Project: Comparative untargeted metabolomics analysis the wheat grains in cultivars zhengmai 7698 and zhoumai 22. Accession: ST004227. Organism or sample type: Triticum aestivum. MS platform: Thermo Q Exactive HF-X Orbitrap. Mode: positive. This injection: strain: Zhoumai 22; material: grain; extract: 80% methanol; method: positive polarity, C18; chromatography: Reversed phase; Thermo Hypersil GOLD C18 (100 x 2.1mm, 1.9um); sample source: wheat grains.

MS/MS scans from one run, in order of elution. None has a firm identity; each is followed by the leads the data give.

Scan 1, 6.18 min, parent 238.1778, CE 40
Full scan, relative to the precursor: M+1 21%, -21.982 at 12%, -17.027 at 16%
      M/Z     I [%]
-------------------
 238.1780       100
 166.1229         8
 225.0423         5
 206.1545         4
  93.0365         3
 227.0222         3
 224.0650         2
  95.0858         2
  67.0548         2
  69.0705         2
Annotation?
Small ions: 69.0705 C5H9+.

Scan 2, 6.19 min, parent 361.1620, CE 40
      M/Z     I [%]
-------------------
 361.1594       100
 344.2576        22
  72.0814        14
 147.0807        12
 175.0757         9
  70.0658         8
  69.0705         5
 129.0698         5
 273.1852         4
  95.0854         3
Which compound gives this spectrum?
Small ions: 129.0698 C10H9+, 95.0854 C7H11+, 72.0814 C4H10N+, 70.0658 C4H8N+, 69.0705 C5H9+. The spectrum may be mixed.

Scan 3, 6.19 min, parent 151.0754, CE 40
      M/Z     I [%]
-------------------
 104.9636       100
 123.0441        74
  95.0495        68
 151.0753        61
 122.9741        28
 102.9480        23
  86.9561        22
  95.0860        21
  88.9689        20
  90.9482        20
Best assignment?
C9H11O2+; most likely C9H10O2 as [M+H]+. No structure assigned. Some main peaks are unassigned, so the spectrum may be mixed. The spectrum may be mixed.

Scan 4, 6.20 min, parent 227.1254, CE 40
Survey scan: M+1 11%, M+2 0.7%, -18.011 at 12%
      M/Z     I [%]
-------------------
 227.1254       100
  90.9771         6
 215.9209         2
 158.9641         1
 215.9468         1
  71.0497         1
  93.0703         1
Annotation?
Ion formula probably C10H20NaO4+. A better scan would help confirm this.

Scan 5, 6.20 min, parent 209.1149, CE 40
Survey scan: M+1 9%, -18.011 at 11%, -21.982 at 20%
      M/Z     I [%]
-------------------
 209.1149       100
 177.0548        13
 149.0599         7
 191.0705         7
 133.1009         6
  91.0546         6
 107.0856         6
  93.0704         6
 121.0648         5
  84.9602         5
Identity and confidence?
C10H18NaO3+; most likely C10H18O3 as [M+Na]+. No structure assigned.
Assigned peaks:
- 209.1149 = C10H18NaO3+ (precursor)
- 133.1009 = C10H13+ (H5NaO3 lost)
- 121.0648 = C8H9O+ (C2H9NaO2 lost)
- 107.0856 = C8H11+
- 93.0704 = C7H9+
- 91.0546 = C7H7+

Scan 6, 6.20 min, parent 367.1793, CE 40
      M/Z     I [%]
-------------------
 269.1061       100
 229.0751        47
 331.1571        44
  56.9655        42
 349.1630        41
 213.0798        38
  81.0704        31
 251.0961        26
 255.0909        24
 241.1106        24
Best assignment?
Small ions: 81.0704 C6H9+. The spectrum may be mixed.

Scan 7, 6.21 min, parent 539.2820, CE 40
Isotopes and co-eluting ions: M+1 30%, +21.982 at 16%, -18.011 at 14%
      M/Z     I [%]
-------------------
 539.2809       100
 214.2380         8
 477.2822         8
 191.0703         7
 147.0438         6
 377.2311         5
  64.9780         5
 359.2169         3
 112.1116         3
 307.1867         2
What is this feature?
Neutral losses: C6H10O5 to 377.2311. Small ions: 112.1116 C7H14N+.

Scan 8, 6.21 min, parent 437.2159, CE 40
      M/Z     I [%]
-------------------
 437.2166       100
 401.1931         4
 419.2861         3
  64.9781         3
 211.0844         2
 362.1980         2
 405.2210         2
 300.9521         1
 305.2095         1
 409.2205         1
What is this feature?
No annotation. The spectrum may be mixed.

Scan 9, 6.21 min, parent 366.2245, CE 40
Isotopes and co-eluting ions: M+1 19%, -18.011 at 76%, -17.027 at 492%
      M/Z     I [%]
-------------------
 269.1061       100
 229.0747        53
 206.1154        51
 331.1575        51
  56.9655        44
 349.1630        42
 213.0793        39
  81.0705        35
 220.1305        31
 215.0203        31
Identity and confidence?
Small ions: 81.0705 C6H9+.

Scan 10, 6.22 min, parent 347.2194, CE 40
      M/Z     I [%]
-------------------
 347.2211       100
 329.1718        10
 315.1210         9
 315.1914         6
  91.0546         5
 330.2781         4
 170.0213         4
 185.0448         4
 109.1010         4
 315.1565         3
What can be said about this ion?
Ion formula C19H32NaO4+; adduct and structure open. This ion alone may not settle the call. The spectrum may be mixed.

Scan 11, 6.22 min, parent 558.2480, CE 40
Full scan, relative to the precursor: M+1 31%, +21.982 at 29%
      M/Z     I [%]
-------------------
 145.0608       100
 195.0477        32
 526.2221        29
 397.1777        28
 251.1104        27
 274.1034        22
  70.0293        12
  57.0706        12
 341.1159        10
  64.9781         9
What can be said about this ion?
Neutral losses: CH4O to 526.2221. Small ions: 145.0608 C5H9N2O3+, 70.0293 C3H4NO+, 57.0706 C4H9+.

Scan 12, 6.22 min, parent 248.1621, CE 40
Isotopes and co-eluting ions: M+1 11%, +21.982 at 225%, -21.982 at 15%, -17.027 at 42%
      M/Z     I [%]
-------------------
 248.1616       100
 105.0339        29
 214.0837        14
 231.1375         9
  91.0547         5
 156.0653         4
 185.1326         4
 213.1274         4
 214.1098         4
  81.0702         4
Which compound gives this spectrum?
Ion formula probably C13H23NNaO2+. This ion alone may not settle the call.
Assigned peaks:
- 248.1616 = C13H23NNaO2+ (precursor)
- 105.0339 = C7H5O+
- 91.0547 = C7H7+
- 81.0702 = C6H9+

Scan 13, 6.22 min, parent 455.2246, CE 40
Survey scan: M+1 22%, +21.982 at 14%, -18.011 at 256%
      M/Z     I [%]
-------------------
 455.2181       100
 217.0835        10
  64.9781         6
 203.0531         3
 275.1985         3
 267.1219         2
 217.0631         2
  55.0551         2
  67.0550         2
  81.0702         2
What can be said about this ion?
Small ions: 81.0702 C6H9+, 67.0550 C5H7+, 55.0551 C4H7+.

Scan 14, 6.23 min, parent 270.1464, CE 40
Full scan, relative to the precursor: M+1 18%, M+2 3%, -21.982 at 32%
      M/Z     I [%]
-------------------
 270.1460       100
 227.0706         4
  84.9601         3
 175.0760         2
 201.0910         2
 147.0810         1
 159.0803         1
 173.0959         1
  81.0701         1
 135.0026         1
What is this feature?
Small ions: 81.0701 C6H9+.

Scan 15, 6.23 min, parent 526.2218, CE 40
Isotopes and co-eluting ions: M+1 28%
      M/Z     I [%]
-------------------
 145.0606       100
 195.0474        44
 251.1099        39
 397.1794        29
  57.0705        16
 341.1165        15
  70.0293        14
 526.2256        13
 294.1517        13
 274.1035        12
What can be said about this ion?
Neutral losses: C5H7NO3 to 397.1794. Small ions: 145.0606 C5H9N2O3+, 70.0293 C3H4NO+, 57.0705 C4H9+. Candidate ion formulas, none certain: C24H36N3O8S+ (score 0.20, explains 93%).
